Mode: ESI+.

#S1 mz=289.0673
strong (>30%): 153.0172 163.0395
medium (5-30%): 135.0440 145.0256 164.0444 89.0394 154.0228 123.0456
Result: Likely formula C15H12O6 ([M+H]+, ion C15H13O6+). Observed at 4.7 min.
Structure candidates for C15H12O6 [M+H]+, most likely first: Eriodictyol, O=C1CC(c2ccc(O)c(O)c2)Oc2cc(O)cc(O)c21: 0.26 | Okanin, O=C(C=Cc1ccc(O)c(O)c1)c1ccc(O)c(O)c1O: 0.07 | 2',3,4,4',6'-pentahydroxychalcone, O=C(C=Cc1ccc(O)c(O)c1)c1c(O)cc(O)cc1O: 0.04 | none of these: 0.63
Annotated peaks: 163.0395 C9H7O3+ | 153.0172 C7H5O4+ | 135.0440 C8H7O2+ | 123.0456 C7H7O2+ | 89.0394 C7H5+

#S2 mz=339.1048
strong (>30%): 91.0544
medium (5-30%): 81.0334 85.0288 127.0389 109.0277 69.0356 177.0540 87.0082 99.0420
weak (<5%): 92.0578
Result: Ion formula probably C16H19O8+. This scan alone may not settle the call. Observed at 5.3 min.
Structure candidates for C16H20O9 [M+H-H2O]+, most likely first: HY-N2723, COc1cc(C=CC(=O)OCC2OC(O)C(O)C(O)C2O)ccc1O: 0.10 | Feruloyl Hexoside, COc1cc(C=CC(=O)OC2OC(CO)C(O)C(O)C2O)ccc1O: 0.08 | none of these: 0.82
Annotated peaks: 177.0540 C10H9O3+ | 127.0389 C6H7O3+ | 109.0277 C6H5O2+ | 91.0544 C7H7+ | 87.0082 C3H3O3+ | 85.0288 C4H5O2+ | 81.0334 C5H5O+

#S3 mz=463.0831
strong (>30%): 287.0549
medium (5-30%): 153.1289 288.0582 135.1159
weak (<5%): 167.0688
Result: Ion formula probably C21H19O12+. This scan alone may not settle the call. Observed at 5.4 min.
Structure candidates, most likely first: Scutellarein-7-glucuronide, O=C(O)C1OC(Oc2cc3oc(-c4ccc(O)cc4)cc(=O)c3c(O)c2O)C(O)C(O)C1O as [M+H]+: 0.12 | O=C(O)C1OC(Oc2cc3c(O)cc(O)cc3[o+]c2-c2ccc(O)c(O)c2)C(O)C(O)C1O as [M]+: 0.05 | Luteolin 7-glucuronide, O=C(O)C1OC(Oc2cc(O)c3c(=O)cc(-c4ccc(O)c(O)c4)oc3c2)C(O)C(O)C1O as [M+H]+: 0.04 | Luteolin 3'-o-glucuronide, O=C(O)C1OC(Oc2cc(-c3cc(=O)c4c(O)cc(O)cc4o3)ccc2O)C(O)C(O)C1O as [M+H]+: 0.03 | kaempferol 7-O-glucuronide, O=C(O)C1OC(Oc2cc(O)c3c(=O)c(O)c(-c4ccc(O)cc4)oc3c2)C(O)C(O)C1O as [M+H]+: 0.03 | none of these: 0.73
Annotated peaks: 287.0549 C15H11O6+ | 167.0688 C9H11O3+

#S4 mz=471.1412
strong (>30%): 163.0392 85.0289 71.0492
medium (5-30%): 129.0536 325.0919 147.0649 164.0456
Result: Likely metal adduct ion. Observed at 5.7 min.

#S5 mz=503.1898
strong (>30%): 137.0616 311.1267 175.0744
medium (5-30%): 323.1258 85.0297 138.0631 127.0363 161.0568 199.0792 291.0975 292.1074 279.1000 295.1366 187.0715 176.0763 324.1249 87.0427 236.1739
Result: Composition C26H31O10+; not identified further. Observed at 6.5 min.
Annotated peaks: 323.1258 C20H19O4+ | 311.1267 C19H19O4+ | 295.1366 C12H23O8+ | 279.1000 C18H15O3+ | 199.0792 C6H15O7+ | 175.0744 C11H11O2+ | 87.0427 C4H7O2+ | 85.0297 C4H5O2+

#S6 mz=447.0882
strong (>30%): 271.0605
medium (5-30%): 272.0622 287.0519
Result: Tentatively apigenin-7-O-glucuronide, O=C(O)C1OC(Oc2cc(O)c3c(=O)cc(-c4ccc(O)cc4)oc3c2)C(O)C(O)C1O or a related isomer (C21H18O11, [M+H]+). Likely class: Flavonoids. This scan alone may not settle the call. Observed at 6.6 min.
Structure candidates for C21H18O11 [M+H]+, most likely first: apigenin-7-O-glucuronide, O=C(O)C1OC(Oc2cc(O)c3c(=O)cc(-c4ccc(O)cc4)oc3c2)C(O)C(O)C1O: 0.15 | baicalin, O=C(O)C1OC(Oc2cc3oc(-c4ccccc4)cc(=O)c3c(O)c2O)C(O)C(O)C1O: 0.07 | none of these: 0.78
Annotated peaks: 287.0519 C15H11O6+ | 271.0605 C15H11O5+

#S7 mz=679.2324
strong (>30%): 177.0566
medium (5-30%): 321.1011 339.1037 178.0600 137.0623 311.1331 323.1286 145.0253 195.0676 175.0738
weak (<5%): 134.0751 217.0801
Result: Composition C36H39O13+; not identified further. Much of the strong signal is not assigned to this ion. Observed at 8.3 min.

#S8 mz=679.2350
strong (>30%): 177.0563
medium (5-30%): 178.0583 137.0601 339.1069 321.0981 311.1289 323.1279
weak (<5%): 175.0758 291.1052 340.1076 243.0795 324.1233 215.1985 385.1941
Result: Composition C36H39O13+; not identified further. This scan alone may not settle the call. Observed at 8.3 min.
Annotated peaks: 385.1941 C30H25+ | 339.1069 C16H19O8+ | 323.1279 C20H19O4+ | 321.0981 C16H17O7+ | 311.1289 C19H19O4+ | 291.1052 C12H19O8+ | 243.0795 C18H11O+ | 215.1985 C13H27O2+ | 177.0563 C10H9O3+ | 175.0758 C11H11O2+ | 137.0601 C8H9O2+

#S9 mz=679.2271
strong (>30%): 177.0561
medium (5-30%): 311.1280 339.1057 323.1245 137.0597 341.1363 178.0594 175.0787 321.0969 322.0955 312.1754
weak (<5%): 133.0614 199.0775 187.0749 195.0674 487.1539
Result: Ion formula probably C32H39O16+. Likely class: Cinnamic acids and derivatives. Observed at 8.3 min.
Annotated peaks: 487.1539 C25H27O10+ | 341.1363 C20H21O5+ | 339.1057 C16H19O8+ | 323.1245 C20H19O4+ | 321.0969 C16H17O7+ | 311.1280 C19H19O4+ | 199.0775 C13H11O2+ | 187.0749 C12H11O2+ | 177.0561 C10H9O3+ | 137.0597 C8H9O2+

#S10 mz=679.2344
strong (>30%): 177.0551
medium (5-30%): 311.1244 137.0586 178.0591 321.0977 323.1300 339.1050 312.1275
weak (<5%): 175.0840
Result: Composition C36H39O13+; not identified further. This scan alone may not settle the call. Observed at 8.3 min.
Annotated peaks: 321.0977 C16H17O7+ | 311.1244 C19H19O4+ | 177.0551 C10H9O3+ | 137.0586 C8H9O2+

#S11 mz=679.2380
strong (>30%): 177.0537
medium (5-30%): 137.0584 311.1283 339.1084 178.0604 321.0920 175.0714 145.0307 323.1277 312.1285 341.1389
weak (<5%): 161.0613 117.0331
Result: Composition C36H39O13+; not identified further. This scan alone may not settle the call. Observed at 8.3 min.
Annotated peaks: 341.1389 C20H21O5+ | 339.1084 C16H19O8+ | 323.1277 C20H19O4+ | 321.0920 C23H13O2+ | 311.1283 C19H19O4+ | 177.0537 C10H9O3+ | 161.0613 C10H9O2+ | 137.0584 C8H9O2+ | 117.0331 C8H5O+

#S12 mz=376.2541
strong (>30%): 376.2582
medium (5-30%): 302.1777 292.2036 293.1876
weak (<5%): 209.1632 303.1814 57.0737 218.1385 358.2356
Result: [M+H]+ of C21H33N3O3; best candidate, uncertain: CC(C)(C)C(=O)Nc1cc(NC(=O)C(C)(C)C)cc(NC(=O)C(C)(C)C)c1. This scan alone may not settle the call. Observed at 12.8 min.
Structure candidates for C21H33N3O3 [M+H]+, most likely first: CC(C)(C)C(=O)Nc1cc(NC(=O)C(C)(C)C)cc(NC(=O)C(C)(C)C)c1: 0.61 | none of these: 0.39
Annotated peaks: 376.2582 C21H34N3O3+ precursor | 302.1777 C18H24NO3+ (loss of C3H10N2) | 209.1632 C12H21N2O+

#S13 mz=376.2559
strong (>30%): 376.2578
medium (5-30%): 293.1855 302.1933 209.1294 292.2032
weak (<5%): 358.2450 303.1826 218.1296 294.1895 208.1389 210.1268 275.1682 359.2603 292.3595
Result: [M+H]+ of C21H33N3O3; best candidate, uncertain: CC(C)(C)C(=O)Nc1cc(NC(=O)C(C)(C)C)cc(NC(=O)C(C)(C)C)c1. Likely class: Benzene and substituted derivatives. This scan alone may not settle the call. Observed at 12.8 min.
Structure candidates for C21H33N3O3 [M+H]+, most likely first: CC(C)(C)C(=O)Nc1cc(NC(=O)C(C)(C)C)cc(NC(=O)C(C)(C)C)c1: 0.66 | none of these: 0.34
Annotated peaks: 376.2578 C21H34N3O3+ precursor | 358.2450 C21H32N3O2+ (loss of H2O) | 293.1855 C16H25N2O3+ (loss of C5H9N) | 218.1296 C12H16N3O+ | 209.1294 C11H17N2O2+

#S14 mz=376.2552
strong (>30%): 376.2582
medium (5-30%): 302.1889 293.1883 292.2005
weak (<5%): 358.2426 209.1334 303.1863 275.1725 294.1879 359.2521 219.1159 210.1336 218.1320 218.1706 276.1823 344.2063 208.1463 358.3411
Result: [M+H]+ of C21H33N3O3, probably CC(C)(C)C(=O)Nc1cc(NC(=O)C(C)(C)C)cc(NC(=O)C(C)(C)C)c1. Observed at 12.8 min.
Structure candidates for C21H33N3O3 [M+H]+, most likely first: CC(C)(C)C(=O)Nc1cc(NC(=O)C(C)(C)C)cc(NC(=O)C(C)(C)C)c1: 0.75 | none of these: 0.25
Annotated peaks: 376.2582 C21H34N3O3+ precursor | 302.1889 C17H24N3O2+ (loss of C4H10O) | 294.1879 C20H24NO+ (loss of CH10N2O2) | 292.2005 C16H26N3O2+ (*Nc1cc(NC(=O)C(C)(C)C)cc(NC(=O)C(C)(C)C)c1) | 275.1725 C16H23N2O2+ (*c1cc(NC(=O)C(C)(C)C)cc(NC(=O)C(C)(C)C)c1)

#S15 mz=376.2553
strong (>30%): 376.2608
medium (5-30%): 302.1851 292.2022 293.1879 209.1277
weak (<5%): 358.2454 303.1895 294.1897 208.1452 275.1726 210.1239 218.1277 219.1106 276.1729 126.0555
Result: [M+H]+ of C21H33N3O3, probably CC(C)(C)C(=O)Nc1cc(NC(=O)C(C)(C)C)cc(NC(=O)C(C)(C)C)c1. Observed at 12.9 min.
Structure candidates for C21H33N3O3 [M+H]+, most likely first: CC(C)(C)C(=O)Nc1cc(NC(=O)C(C)(C)C)cc(NC(=O)C(C)(C)C)c1: 0.75 | none of these: 0.25
Annotated peaks: 376.2608 C21H34N3O3+ precursor | 358.2454 C21H32N3O2+ (loss of H2O) | 302.1851 C17H24N3O2+ (loss of C4H10O) | 275.1726 C16H23N2O2+ (*c1cc(NC(=O)C(C)(C)C)cc(NC(=O)C(C)(C)C)c1) | 219.1106 C12H15N2O2+ | 218.1277 C12H16N3O+ | 210.1239 C10H16N3O2+ | 209.1277 C11H17N2O2+ | 208.1452 C11H18N3O+ | 126.0555 C6H8NO2+

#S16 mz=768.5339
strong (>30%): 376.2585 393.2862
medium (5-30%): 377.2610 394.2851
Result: [2M+NH4]+ of C21H33N3O3; best candidate, uncertain: CC(C)(C)C(=O)Nc1cc(NC(=O)C(C)(C)C)cc(NC(=O)C(C)(C)C)c1. Another ion of the same compound would help confirm this. Observed at 12.9 min.

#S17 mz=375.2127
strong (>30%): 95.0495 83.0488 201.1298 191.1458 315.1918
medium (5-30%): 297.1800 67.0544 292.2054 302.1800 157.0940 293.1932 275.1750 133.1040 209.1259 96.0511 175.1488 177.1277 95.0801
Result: Ion formula probably C22H31O5+. Observed at 13.2 min.
Annotated peaks: 315.1918 C20H27O3+ (loss of C2H4O2) | 293.1932 C21H25O+ (loss of CH6O4) | 177.1277 C12H17O+ | 175.1488 C13H19+ | 95.0495 C6H7O+ | 83.0488 C5H7O+ | 67.0544 C5H7+

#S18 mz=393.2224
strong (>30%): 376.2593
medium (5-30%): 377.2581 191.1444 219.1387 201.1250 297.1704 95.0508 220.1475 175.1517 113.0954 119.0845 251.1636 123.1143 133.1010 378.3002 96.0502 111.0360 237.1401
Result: Composition C22H33O6+; not identified further. This scan alone may not settle the call. Much of the strong signal is not assigned to this ion. Observed at 13.2 min.

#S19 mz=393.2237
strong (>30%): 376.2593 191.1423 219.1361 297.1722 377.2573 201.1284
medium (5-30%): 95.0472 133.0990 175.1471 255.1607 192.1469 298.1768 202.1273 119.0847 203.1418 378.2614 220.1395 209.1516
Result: Likely formula C22H32O6 ([M+H]+, ion C22H33O6+). Observed at 13.2 min.
Structure candidates, most likely first: Forskolin, C=CC1(C)CC(=O)C2(O)C(C)(O1)C(OC(C)=O)C(O)C1C(C)(C)CCC(O)C12C as [M+H-H2O]+: 0.13 | C=CC1(C)CC(=O)C2(O)C(C)(O1)C(OC(C)=O)C=C1C(C)(C)CCC(O)C12C as [M+H]+: 0.07 | C=CC1(C)CC(=O)C23C(C)(O1)C(OC(C)=O)C2(O)C1C(C)(C)CCC(O)C13C as [M+H]+: 0.06 | none of these: 0.74
Annotated peaks: 297.1722 C16H25O5+ (loss of C6H8O) | 255.1607 C14H23O4+ | 219.1361 C14H19O2+ | 209.1516 C13H21O2+ | 203.1418 C14H19O+ | 201.1284 C14H17O+ | 191.1423 C13H19O+ | 175.1471 C13H19+ | 119.0847 C9H11+ | 95.0472 C6H7O+

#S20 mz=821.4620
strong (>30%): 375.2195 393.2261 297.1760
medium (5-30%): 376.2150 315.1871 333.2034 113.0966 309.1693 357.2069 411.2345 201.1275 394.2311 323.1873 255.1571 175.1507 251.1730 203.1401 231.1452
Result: Ion formula probably C44H69O14+. Observed at 13.3 min.
Annotated peaks: 393.2261 C22H33O6+ | 375.2195 C22H31O5+ | 357.2069 C22H29O4+ | 333.2034 C20H29O4+ | 323.1873 C18H27O5+ | 309.1693 C17H25O5+ | 255.1571 C14H23O4+ | 201.1275 C14H17O+ | 113.0966 C7H13O+

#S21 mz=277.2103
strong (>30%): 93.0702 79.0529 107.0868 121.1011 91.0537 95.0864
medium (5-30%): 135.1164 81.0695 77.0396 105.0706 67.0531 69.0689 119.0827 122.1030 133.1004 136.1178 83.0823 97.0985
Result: Ion formula probably C16H30NaO2+. This scan alone may not settle the call. Observed at 14.8 min.
Annotated peaks: 135.1164 C10H15+ | 121.1011 C9H13+ | 107.0868 C8H11+ | 105.0706 C8H9+ | 95.0864 C7H11+ | 93.0702 C7H9+ | 91.0537 C7H7+ | 81.0695 C6H9+ | 77.0396 C6H5+ | 69.0689 C5H9+

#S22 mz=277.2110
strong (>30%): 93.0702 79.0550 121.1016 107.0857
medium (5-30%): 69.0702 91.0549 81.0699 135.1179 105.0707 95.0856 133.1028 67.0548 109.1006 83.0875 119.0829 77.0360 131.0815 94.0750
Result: Ion formula probably C16H30NaO2+. This scan alone may not settle the call. Observed at 14.8 min.
Annotated peaks: 135.1179 C10H15+ | 133.1028 C10H13+ | 121.1016 C9H13+ | 109.1006 C8H13+ | 107.0857 C8H11+ | 105.0707 C8H9+ | 95.0856 C7H11+ | 93.0702 C7H9+ | 91.0549 C7H7+ | 81.0699 C6H9+ | 79.0550 C6H7+ | 69.0702 C5H9+ | 67.0548 C5H7+

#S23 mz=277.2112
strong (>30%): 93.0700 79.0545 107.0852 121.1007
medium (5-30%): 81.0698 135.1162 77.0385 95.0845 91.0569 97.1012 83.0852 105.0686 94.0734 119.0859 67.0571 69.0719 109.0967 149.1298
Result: Ion formula probably C16H30NaO2+. This scan alone may not settle the call. Observed at 14.8 min.
Annotated peaks: 135.1162 C10H15+ | 121.1007 C9H13+ | 119.0859 C9H11+ | 107.0852 C8H11+ | 97.1012 C7H13+ | 93.0700 C7H9+ | 83.0852 C6H11+ | 81.0698 C6H9+ | 79.0545 C6H7+ | 77.0385 C6H5+

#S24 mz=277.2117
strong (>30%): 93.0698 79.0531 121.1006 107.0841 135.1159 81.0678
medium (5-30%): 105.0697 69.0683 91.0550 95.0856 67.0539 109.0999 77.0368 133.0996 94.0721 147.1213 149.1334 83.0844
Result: Ion formula probably C16H30NaO2+. This scan alone may not settle the call. Observed at 14.8 min.
Annotated peaks: 149.1334 C11H17+ | 121.1006 C9H13+ | 105.0697 C8H9+ | 95.0856 C7H11+ | 93.0698 C7H9+ | 91.0550 C7H7+ | 83.0844 C6H11+ | 69.0683 C5H9+ | 67.0539 C5H7+

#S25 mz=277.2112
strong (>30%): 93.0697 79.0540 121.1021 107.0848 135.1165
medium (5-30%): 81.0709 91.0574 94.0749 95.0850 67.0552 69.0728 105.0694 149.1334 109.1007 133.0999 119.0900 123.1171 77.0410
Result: Ion formula probably C16H30NaO2+. This scan alone may not settle the call. Observed at 14.8 min.
Annotated peaks: 149.1334 C11H17+ | 135.1165 C10H15+ | 123.1171 C9H15+ | 121.1021 C9H13+ | 109.1007 C8H13+ | 105.0694 C8H9+ | 95.0850 C7H11+ | 93.0697 C7H9+ | 81.0709 C6H9+ | 79.0540 C6H7+ | 67.0552 C5H7+

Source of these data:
Organism: Myoporum montanum
Acquired on: micrOTOF-Q II
Study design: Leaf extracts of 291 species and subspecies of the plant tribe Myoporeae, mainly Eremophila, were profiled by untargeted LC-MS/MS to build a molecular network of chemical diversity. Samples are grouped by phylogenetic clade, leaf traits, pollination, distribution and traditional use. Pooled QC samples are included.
Setting: widespread
Phylogenetic clade: ag
Material: leaf extract
Title: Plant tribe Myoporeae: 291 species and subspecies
